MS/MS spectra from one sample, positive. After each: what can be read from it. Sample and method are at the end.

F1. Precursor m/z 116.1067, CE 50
41.9689 43
70.0651 999 C4H8N+
72.0807 155 C4H10N+
73.0844 68
90.8634 43
98.0969 100 C6H12N+
Call: Ion formula C6H14NO+; adduct and structure open. This scan alone may not settle the call. The spectrum may be mixed. RT 704 s.

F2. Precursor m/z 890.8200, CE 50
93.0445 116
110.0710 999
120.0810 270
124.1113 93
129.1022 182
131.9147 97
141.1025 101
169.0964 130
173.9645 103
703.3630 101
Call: Small ions: 141.1025 C7H13N2O+, 129.1022 C6H13N2O+, 120.0810 C8H10N+, 110.0710 C5H8N3+, 93.0445 C5H5N2+. Commonly read as 120.0810 (phenylalanine immonium), 110.0710 (histidine immonium), though other structures fit. The spectrum may be mixed. RT 705 s.

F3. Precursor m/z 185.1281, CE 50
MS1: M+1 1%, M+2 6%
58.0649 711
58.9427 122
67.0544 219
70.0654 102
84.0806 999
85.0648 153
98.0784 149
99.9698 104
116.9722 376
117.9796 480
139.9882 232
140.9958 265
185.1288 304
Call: Reads as multiply charged ion. Another ion of the same compound would help confirm this. RT 703 s.

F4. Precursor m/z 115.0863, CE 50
55.0542 194 C4H7+
70.0652 148 C4H8N+
72.0807 999 C4H10N+
87.0919 43 C4H11N2+
98.0967 52
115.0860 83 C5H11N2O+ (precursor)
Call: Likely formula C5H10N2O ([M+H]+, ion C5H11N2O+). The spectrum may be mixed. RT 704 s.

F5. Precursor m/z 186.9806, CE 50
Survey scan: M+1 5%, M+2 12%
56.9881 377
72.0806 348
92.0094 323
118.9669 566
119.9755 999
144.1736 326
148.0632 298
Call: Reads as inorganic or metal-containing ion. This scan alone may not settle the call. RT 705 s.

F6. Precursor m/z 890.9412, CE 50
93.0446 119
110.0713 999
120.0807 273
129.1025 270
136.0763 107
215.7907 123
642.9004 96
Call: Small ions: 129.1025 C6H13N2O+, 120.0807 C8H10N+, 110.0713 C5H8N3+, 93.0446 C5H5N2+. Commonly read as 120.0807 (phenylalanine immonium), 110.0713 (histidine immonium), though other structures fit. The spectrum may be mixed. RT 706 s.

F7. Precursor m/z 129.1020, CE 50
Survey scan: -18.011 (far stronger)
83.0605 311 C4H7N2+
112.0997 566
129.1025 999 C6H13N2O+ (precursor)
Call: Likely formula C6H12N2O ([M+H]+, ion C6H13N2O+). RT 703 s.
Possible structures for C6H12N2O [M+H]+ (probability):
- 1-oxido-4-aza-1-azoniabicyclo[2.2.2]octane, [O-][N+]12CCN(CC1)CC2 (0.24)
- N-(3,4,5,6-tetrahydro-2H-azepin-7-yl)hydroxylamine, ONC1=NCCCCC1 (0.14)
- CCC1=NCCCN1O (0.06)
- not listed (0.56)

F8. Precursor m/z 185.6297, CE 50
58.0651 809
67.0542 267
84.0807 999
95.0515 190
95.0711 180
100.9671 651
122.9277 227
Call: Not annotated. The spectrum may be mixed. RT 704 s.

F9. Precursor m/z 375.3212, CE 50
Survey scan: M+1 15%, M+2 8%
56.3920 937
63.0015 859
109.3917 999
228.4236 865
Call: Ion formula probably C20H43N2O4+. This scan alone may not settle the call. Much of the strong signal is not assigned to this ion. RT 705 s.

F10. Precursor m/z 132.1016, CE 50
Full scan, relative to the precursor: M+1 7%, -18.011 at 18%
44.0495 101 C2H6N+
54.9511 25
68.9267 27
69.0699 87 C5H9+
76.1060 24
86.0963 999 C5H12N+
132.1018 48 C6H14NO2+ (precursor)
Call: Likely Leucine, CC(C)CC(N)C(=O)O or a close isomer (C6H13NO2, [M+H]+). RT 703 s.
Possible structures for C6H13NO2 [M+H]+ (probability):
- Leucine, CC(C)CC(N)C(=O)O (0.82)
- not listed (0.18)

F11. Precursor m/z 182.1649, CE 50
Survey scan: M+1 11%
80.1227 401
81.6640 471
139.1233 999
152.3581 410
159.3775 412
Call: Ion formula C10H20N3+; adduct and structure open. This scan alone may not settle the call. Much of the strong signal is not assigned to this ion. RT 705 s.

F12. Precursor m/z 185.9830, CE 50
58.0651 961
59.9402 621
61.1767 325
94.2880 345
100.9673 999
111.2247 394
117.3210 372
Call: Reads as inorganic or metal-containing ion. The spectrum may be mixed. RT 705 s.

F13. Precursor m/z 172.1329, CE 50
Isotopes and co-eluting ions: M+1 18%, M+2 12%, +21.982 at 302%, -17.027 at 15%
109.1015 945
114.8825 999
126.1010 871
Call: Ion formula C9H18NO2+; adduct and structure open. Much of the strong signal is not assigned to this ion. RT 706 s.

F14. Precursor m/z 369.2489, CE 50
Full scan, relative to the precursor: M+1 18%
58.0650 502 C3H8N+
70.0650 53 C4H8N+
81.0333 16
84.0807 427 C5H10N+
98.0970 15
116.1067 60 C6H14NO+
126.0912 30 C7H12NO+
128.1070 59 C7H14NO+
129.1020 15
144.1016 27 C7H14NO2+
150.0918 13
168.1013 11
213.1249 15
240.1704 13
241.1547 199 C12H21N2O3+
324.1923 14
369.2495 999 C18H33N4O4+ (precursor)
Call: Ion formula probably C18H33N4O4+. RT 705 s.

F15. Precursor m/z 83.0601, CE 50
42.0337 999 C2H4N+
45.4354 33
60.3489 32
83.0603 186 C4H7N2+ (precursor)
Call: Ion formula C4H7N2+; adduct and structure open. This scan alone may not settle the call. RT 704 s.

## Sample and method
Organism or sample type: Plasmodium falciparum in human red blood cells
Instrument: Thermo Orbitrap Exploris 240
Time: 12 h
Treatment: vehicle (DMSO)
Strain: PfD7-GFP
Material: red blood cells
Health: infected
Sample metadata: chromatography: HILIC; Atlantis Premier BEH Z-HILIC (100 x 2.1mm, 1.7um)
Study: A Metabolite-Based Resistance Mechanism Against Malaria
